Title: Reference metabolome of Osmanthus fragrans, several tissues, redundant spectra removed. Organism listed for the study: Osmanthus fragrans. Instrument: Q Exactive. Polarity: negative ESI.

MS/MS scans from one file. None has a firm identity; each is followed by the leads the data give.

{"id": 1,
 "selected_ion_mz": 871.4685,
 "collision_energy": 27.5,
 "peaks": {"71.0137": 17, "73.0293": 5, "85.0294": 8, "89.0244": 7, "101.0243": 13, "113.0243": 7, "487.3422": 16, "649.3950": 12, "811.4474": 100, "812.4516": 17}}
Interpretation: C44H71O17-; most likely C42H68O15 as [M+CH3COO]-. No structure assigned.

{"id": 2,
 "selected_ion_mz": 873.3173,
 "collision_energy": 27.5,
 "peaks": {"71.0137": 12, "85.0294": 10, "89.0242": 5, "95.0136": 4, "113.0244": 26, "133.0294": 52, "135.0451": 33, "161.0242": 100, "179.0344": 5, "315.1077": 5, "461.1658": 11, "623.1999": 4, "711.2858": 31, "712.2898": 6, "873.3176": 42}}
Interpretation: By mass alone: 113.0244 C5H5O3-, 85.0294 C4H5O2-, 71.0137 C3H3O2-. Possible markers: 113.0244 (hexuronic acid or hexose fragment).

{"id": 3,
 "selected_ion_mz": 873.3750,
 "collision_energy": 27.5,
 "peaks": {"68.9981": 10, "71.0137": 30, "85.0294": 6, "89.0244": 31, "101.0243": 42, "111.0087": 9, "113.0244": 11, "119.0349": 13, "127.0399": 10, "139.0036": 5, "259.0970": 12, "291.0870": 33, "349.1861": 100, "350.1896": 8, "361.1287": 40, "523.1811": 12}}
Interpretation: By mass alone: 127.0399 C6H7O3-, 113.0244 C5H5O3-, 111.0087 C5H3O3-, 101.0243 C4H5O3-, 89.0244 C3H5O3-, 85.0294 C4H5O2-, 71.0137 C3H3O2-. Possible markers: 89.0244 (lactate).

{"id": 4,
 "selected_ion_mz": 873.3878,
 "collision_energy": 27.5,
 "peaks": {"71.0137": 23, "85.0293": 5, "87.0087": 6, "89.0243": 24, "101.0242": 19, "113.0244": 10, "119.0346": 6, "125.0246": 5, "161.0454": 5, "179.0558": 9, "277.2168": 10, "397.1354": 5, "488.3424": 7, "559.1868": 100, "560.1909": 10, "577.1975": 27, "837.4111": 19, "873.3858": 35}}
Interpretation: Neutral losses: HCl to 837.4111. By mass alone: 125.0246 C6H5O3-, 113.0244 C5H5O3-, 101.0242 C4H5O3-, 89.0243 C3H5O3-, 87.0087 C3H3O3-, 71.0137 C3H3O2-. Possible markers: 89.0243 (lactate).

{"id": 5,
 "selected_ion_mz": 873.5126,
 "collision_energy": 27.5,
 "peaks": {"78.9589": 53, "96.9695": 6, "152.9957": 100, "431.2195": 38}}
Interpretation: A weak lead: PI 36:4;O, C45H79O14P, [M-H]-.
Annotated peaks: 78.9589 O3P-; 96.9695 H2O4P-; 152.9957 C3H6O5P-

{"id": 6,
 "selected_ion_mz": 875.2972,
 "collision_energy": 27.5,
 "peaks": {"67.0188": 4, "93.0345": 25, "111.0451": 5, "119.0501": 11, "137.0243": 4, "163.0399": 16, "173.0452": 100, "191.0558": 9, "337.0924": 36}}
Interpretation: Ion formula probably C42H51O20-.
Annotated peaks: 67.0188 C4H3O-; 93.0345 C6H5O-; 111.0451 C6H7O2-; 119.0501 C8H7O-; 137.0243 C7H5O3-; 163.0399 C9H7O3-; 173.0452 C7H9O5-; 191.0558 C7H11O6-

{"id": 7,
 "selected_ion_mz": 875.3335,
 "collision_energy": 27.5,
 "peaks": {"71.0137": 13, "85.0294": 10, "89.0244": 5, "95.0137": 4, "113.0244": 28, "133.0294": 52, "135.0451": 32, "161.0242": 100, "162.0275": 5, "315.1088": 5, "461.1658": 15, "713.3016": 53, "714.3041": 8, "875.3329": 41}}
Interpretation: By mass alone: 113.0244 C5H5O3-, 85.0294 C4H5O2-, 71.0137 C3H3O2-. Possible markers: 113.0244 (hexuronic acid or hexose fragment).

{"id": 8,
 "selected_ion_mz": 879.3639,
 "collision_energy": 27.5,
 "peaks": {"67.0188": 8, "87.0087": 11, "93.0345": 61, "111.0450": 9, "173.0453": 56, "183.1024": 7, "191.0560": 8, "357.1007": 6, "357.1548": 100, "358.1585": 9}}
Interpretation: By mass alone: 111.0450 C6H7O2-, 93.0345 C6H5O-, 87.0087 C3H3O3-, 67.0188 C4H3O-. Possible markers: 93.0345 (phenolate).

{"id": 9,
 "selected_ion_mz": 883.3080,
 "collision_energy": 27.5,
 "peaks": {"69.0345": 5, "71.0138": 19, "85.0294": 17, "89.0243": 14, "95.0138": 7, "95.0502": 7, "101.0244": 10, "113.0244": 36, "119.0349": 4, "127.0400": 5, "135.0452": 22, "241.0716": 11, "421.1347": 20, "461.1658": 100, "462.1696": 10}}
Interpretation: By mass alone: 127.0400 C6H7O3-, 113.0244 C5H5O3-, 101.0244 C4H5O3-, 95.0502 C6H7O-, 95.0138 C5H3O2-, 89.0243 C3H5O3-, 85.0294 C4H5O2-, 71.0138 C3H3O2-, 69.0345 C4H5O-. Possible markers: 113.0244 (hexuronic acid or hexose fragment).

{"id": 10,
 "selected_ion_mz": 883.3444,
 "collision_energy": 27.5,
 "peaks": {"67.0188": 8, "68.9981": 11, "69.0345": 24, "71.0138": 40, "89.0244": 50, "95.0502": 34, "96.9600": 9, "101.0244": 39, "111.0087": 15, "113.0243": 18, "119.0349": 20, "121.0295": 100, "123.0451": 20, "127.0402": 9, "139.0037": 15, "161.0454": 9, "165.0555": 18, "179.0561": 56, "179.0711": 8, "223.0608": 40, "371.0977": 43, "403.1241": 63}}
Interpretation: By mass alone: 127.0402 C6H7O3-, 123.0451 C7H7O2-, 113.0243 C5H5O3-, 111.0087 C5H3O3-, 101.0244 C4H5O3-, 95.0502 C6H7O-, 89.0244 C3H5O3-, 71.0138 C3H3O2-, 69.0345 C4H5O-, 67.0188 C4H3O-. Possible markers: 113.0243 (hexuronic acid or hexose fragment), 89.0244 (lactate).

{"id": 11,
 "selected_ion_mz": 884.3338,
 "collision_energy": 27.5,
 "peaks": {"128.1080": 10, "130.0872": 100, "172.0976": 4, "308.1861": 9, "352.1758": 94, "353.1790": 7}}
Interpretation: By mass alone: 130.0872 C6H12NO2-, 128.1080 C7H14NO-.

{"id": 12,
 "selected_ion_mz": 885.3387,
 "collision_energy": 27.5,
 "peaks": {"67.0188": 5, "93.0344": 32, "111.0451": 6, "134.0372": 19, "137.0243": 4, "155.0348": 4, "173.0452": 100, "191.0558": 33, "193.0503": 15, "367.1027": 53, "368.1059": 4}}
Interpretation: By mass alone: 111.0451 C6H7O2-, 93.0344 C6H5O-, 67.0188 C4H3O-. Possible markers: 93.0344 (phenolate).

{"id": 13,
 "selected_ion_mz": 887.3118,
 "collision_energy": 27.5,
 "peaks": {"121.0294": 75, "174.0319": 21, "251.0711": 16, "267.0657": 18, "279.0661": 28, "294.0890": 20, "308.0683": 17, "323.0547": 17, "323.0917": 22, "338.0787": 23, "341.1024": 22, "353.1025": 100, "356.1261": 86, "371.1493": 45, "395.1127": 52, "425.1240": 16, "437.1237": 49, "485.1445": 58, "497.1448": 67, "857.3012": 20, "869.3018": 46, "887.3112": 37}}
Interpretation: Neutral losses: H2O to 869.3018, CH2O to 857.3012. By mass alone: 121.0294 C7H5O2-.

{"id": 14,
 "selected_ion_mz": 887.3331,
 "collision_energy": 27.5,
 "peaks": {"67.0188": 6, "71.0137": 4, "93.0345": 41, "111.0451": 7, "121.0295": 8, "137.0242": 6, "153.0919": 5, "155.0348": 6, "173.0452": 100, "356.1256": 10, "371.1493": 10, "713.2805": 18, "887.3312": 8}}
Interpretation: By mass alone: 111.0451 C6H7O2-, 93.0345 C6H5O-, 67.0188 C4H3O-. Possible markers: 93.0345 (phenolate).

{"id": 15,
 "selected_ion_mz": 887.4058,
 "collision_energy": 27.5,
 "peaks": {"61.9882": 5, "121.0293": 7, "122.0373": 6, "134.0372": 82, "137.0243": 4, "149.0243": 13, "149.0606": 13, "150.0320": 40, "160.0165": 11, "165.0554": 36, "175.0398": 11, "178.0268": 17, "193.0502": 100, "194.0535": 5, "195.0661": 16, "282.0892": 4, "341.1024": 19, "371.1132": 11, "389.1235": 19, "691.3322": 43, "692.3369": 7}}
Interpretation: By mass alone: 149.0243 C8H5O3-, 121.0293 C7H5O2-.

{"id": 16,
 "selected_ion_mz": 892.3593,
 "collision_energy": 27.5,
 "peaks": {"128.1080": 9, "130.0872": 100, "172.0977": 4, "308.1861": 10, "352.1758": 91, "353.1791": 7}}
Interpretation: By mass alone: 130.0872 C6H12NO2-, 128.1080 C7H14NO-.

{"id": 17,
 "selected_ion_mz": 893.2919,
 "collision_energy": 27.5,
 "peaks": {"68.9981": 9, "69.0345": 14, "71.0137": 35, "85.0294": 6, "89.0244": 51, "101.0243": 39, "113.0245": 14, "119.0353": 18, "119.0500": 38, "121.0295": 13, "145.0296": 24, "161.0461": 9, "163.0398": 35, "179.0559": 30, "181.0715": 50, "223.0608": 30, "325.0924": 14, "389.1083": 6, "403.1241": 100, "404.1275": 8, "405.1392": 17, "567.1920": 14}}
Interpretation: C38H53O24-; most likely C37H52O22 as [M+HCOO]-. No structure assigned.
Annotated peaks: 68.9981 C3HO2-; 69.0345 C4H5O-; 71.0137 C3H3O2-; 85.0294 C4H5O2-; 89.0244 C3H5O3-; 101.0243 C4H5O3-; 113.0245 C5H5O3-; 119.0353 C4H7O4-; 119.0500 C8H7O-; 121.0295 C7H5O2-; 145.0296 C9H5O2-; 161.0461 C6H9O5-; 163.0398 C9H7O3-; 179.0559 C6H11O6-; 181.0715 C6H13O6-; 223.0608 C11H11O5-

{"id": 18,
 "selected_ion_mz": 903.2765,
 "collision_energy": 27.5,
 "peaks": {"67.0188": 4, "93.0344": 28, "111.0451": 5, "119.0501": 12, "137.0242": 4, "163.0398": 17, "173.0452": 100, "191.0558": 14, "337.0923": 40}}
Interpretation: By mass alone: 119.0501 C8H7O-, 93.0344 C6H5O-. Possible markers: 93.0344 (phenolate).

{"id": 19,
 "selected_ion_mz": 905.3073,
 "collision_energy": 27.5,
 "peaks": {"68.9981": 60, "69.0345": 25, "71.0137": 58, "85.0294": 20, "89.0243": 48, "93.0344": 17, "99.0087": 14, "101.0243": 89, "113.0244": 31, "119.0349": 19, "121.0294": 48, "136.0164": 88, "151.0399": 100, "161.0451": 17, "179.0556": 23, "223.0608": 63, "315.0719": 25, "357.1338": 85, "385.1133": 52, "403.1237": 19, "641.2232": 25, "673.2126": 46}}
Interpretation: By mass alone: 121.0294 C7H5O2-, 113.0244 C5H5O3-, 101.0243 C4H5O3-, 99.0087 C4H3O3-, 93.0344 C6H5O-, 89.0243 C3H5O3-, 85.0294 C4H5O2-, 71.0137 C3H3O2-, 69.0345 C4H5O-. Possible markers: 113.0244 (hexuronic acid or hexose fragment), 93.0344 (phenolate), 89.0243 (lactate).

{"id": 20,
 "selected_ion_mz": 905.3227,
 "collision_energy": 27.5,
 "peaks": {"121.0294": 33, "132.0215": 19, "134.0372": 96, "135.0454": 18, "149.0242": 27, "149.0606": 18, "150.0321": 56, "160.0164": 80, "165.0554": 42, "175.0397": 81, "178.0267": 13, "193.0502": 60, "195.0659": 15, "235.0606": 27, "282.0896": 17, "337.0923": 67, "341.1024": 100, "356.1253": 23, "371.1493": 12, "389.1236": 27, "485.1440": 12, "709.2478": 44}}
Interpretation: By mass alone: 121.0294 C7H5O2-.

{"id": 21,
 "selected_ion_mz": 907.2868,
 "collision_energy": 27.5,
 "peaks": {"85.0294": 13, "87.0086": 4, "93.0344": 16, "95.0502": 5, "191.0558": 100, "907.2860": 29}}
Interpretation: By mass alone: 93.0344 C6H5O-, 85.0294 C4H5O2-. Possible markers: 93.0344 (phenolate).

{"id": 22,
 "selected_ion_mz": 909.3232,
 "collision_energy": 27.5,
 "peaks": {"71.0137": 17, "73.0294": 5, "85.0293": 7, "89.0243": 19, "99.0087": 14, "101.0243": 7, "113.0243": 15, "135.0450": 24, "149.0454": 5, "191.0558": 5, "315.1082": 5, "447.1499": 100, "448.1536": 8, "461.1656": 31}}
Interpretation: By mass alone: 113.0243 C5H5O3-, 101.0243 C4H5O3-, 99.0087 C4H3O3-, 89.0243 C3H5O3-, 85.0293 C4H5O2-, 71.0137 C3H3O2-. Possible markers: 89.0243 (lactate).
